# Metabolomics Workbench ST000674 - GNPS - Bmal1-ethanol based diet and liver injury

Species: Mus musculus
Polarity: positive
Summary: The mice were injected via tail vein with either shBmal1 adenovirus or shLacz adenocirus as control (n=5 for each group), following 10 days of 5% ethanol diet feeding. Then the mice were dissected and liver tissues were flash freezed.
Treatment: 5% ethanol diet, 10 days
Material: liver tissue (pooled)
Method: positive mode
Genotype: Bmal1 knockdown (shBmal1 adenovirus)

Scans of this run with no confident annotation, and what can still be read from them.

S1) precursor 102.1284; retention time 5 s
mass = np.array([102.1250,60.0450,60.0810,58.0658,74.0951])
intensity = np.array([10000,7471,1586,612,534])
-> Losses from the precursor: C3H6 to 60.0810. Low-mass fragments fit 60.0810 C3H10N+, 58.0658 C3H8N+. No formula scored well. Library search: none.

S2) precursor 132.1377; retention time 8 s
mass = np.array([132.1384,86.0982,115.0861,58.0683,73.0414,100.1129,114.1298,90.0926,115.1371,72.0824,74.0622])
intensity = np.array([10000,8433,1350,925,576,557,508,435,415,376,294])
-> Tentative composition C7H18NO+. This spectrum alone may not be enough to confirm it.

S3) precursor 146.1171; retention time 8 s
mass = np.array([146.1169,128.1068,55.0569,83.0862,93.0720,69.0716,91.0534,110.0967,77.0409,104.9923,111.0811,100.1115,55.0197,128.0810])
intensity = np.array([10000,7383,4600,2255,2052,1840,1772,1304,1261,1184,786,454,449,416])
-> Losses from the precursor: H2O to 128.1068, H2O + NH3 to 111.0811, 2 H2O to 110.0967. Low-mass fragments fit 100.1115 C6H14N+, 83.0862 C6H11+. No formula scored well. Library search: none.

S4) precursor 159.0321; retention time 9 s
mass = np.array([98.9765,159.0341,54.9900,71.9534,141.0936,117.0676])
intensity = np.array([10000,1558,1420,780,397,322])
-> Likely inorganic or metal-containing ion.

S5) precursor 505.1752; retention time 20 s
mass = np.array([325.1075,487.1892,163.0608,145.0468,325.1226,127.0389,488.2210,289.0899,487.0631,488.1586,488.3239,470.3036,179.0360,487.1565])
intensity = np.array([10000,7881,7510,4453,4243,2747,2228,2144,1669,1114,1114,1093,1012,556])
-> Ion C18H33O16+, likely [M+H]+ of C18H32O16; structure open.

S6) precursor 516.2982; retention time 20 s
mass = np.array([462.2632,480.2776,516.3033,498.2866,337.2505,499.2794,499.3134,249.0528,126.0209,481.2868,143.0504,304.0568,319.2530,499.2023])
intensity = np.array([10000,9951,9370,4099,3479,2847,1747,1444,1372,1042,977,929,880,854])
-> Losses from the precursor: H2O to 498.2866, 2 H2O to 480.2776. No formula scored well. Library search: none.

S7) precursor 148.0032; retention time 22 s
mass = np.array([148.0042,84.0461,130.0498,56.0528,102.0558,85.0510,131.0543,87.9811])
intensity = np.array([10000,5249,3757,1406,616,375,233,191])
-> Tentative composition C2H7NNaO3S+. This spectrum alone may not be enough to confirm it.

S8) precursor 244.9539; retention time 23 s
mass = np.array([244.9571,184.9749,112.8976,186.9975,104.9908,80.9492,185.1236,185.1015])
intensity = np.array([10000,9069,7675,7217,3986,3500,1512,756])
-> Likely inorganic or metal-containing ion.

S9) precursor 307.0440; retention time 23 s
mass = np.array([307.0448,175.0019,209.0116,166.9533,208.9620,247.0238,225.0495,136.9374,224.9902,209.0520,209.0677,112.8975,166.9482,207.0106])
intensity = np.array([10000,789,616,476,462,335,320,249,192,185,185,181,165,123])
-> Losses from the precursor: C2H4O2 to 247.0238, H3PO4 to 209.0677, C5H8O4 to 175.0019. No formula scored well. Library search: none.

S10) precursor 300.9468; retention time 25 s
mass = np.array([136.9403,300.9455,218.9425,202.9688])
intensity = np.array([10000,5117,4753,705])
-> Likely inorganic or metal-containing ion.

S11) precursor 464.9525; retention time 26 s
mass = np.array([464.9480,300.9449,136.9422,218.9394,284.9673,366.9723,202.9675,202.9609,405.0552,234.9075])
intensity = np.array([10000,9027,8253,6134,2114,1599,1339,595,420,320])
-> Likely inorganic or metal-containing ion.

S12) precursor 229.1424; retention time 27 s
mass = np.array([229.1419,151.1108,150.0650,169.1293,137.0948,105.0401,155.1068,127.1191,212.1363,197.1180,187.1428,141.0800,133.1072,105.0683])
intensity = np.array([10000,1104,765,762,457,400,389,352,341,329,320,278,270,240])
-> Low-mass fragments fit 155.1068 C9H15O2+. No formula scored well. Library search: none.

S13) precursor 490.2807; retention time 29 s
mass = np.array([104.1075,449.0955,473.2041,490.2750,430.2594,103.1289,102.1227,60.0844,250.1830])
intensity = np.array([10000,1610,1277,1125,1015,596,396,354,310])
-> Losses from the precursor: C2H4O2 to 430.2594. Low-mass fragments fit 104.1075 C5H14NO+. Often a marker: 104.1075 (choline); isomers are possible. Formula candidates: C27H40NO7+ 0.16. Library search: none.

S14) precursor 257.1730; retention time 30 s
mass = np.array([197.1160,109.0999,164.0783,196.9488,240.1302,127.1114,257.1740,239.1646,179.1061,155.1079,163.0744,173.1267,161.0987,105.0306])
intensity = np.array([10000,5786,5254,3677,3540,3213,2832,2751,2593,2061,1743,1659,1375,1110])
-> No formula scored well. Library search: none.

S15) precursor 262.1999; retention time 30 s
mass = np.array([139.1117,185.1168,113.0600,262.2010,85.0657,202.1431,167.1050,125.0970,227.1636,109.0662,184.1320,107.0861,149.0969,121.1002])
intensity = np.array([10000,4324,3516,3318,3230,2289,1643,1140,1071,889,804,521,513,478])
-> Tentative composition C13H28NO4+.
Peaks: 262.2010: C13H28NO4+ precursor | 227.1636: C13H23O3+ loss of H2O + NH3 | 202.1431: C10H20NO3+ loss of C3H8O | 185.1168: C10H17O3+ loss of C3H11NO | 149.0969: C10H13O+ | 139.1117: C9H15O+ | 125.0970: C8H13O+ | 113.0600: C6H9O2+ | 107.0861: C8H11+ | 85.0657: C5H9O+

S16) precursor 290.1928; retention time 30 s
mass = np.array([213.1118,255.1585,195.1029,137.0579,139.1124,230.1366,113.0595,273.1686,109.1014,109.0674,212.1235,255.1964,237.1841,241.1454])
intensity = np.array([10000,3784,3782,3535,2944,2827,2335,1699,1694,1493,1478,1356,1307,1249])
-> Low-mass fragments fit 109.1014 C8H13+. No formula scored well. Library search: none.

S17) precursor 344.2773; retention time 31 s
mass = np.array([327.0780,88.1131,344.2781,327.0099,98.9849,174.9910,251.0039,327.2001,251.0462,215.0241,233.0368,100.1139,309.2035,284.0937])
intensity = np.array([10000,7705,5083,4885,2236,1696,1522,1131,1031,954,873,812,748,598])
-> Ion formula C19H38NO4+; adduct and structure open. Much of the strong signal is not assigned to this ion.

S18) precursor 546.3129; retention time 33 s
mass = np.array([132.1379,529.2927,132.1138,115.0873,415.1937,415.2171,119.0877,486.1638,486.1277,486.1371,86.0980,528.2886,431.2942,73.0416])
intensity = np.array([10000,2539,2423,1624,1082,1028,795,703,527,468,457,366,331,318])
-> Low-mass fragments fit 132.1379 C7H18NO+, 132.1138 C5H14N3O+, 115.0873 C5H11N2O+. No formula scored well. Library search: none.

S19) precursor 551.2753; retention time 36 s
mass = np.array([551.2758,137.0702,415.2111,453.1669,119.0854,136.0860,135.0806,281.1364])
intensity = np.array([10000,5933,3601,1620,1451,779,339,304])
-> Low-mass fragments fit 135.0806 C9H11O+, 119.0854 C9H11+. No formula scored well. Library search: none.

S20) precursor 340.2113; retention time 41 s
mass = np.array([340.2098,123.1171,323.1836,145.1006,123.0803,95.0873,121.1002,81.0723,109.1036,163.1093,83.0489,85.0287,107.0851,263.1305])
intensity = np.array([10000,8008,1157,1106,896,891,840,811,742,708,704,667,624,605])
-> Ion C18H30NO5+, likely [M+NH4]+ of C18H26O5; structure open.
Peaks: 340.2098: C18H30NO5+ precursor | 323.1836: C18H27O5+ loss of NH3 | 145.1006: C11H13+ | 123.1171: C9H15+ | 123.0803: C8H11O+ | 121.1002: C9H13+ | 107.0851: C8H11+ | 85.0287: C4H5O2+ | 83.0489: C5H7O+

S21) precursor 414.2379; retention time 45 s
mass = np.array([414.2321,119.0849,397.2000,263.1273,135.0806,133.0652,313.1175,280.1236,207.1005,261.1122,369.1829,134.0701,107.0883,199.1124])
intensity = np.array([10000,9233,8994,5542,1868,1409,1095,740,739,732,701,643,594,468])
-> Low-mass fragments fit 135.0806 C9H11O+, 119.0849 C9H11+. Formula candidates: C23H32N3O4+ 0.48. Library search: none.

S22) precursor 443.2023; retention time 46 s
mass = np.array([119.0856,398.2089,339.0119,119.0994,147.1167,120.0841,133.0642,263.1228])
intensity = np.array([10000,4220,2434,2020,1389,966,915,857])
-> Low-mass fragments fit 147.1167 C11H15+, 119.0856 C9H11+. Formula candidates: C18H36O10P+ 0.11. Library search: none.

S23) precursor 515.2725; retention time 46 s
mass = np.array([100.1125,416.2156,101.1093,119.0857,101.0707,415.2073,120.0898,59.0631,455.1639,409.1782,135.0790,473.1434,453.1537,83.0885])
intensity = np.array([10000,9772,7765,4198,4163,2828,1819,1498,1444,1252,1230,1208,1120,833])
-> Low-mass fragments fit 119.0857 C9H11+, 101.0707 C4H9N2O+, 100.1125 C6H14N+. No formula scored well. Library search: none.

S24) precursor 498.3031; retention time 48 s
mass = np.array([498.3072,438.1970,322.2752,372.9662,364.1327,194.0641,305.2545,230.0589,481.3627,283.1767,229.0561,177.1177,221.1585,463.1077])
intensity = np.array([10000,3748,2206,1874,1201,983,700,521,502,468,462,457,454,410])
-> No formula scored well. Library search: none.

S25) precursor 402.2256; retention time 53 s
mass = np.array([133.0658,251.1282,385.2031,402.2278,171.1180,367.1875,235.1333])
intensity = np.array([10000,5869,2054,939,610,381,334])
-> Tentative composition C23H32NO5+.
Peaks: 402.2278: C23H32NO5+ precursor | 385.2031: C23H29O5+ loss of NH3 | 251.1282: C14H19O4+ | 133.0658: C9H9O+

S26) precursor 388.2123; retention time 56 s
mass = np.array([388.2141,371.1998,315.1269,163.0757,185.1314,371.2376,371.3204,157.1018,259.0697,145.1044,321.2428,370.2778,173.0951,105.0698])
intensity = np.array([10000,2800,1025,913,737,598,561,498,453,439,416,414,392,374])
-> Low-mass fragments fit 157.1018 C12H13+, 105.0698 C8H9+. No formula scored well. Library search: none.

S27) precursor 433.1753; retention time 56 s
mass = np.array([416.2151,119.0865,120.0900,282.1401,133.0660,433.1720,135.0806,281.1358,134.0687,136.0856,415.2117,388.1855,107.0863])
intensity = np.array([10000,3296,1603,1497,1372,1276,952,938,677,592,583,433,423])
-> Low-mass fragments fit 135.0806 C9H11O+, 119.0865 C9H11+. No formula scored well. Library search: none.

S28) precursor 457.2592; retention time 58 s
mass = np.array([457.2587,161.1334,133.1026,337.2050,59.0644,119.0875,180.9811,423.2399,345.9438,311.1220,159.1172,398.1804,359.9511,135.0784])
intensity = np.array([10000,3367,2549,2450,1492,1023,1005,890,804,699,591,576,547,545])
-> Low-mass fragments fit 161.1334 C12H17+, 159.1172 C12H15+. No formula scored well. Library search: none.

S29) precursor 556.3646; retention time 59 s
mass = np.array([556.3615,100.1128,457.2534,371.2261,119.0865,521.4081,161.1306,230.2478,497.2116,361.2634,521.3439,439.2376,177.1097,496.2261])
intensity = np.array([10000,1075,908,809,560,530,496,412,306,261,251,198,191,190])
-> Low-mass fragments fit 119.0865 C9H11+, 100.1128 C6H14N+. No formula scored well. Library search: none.
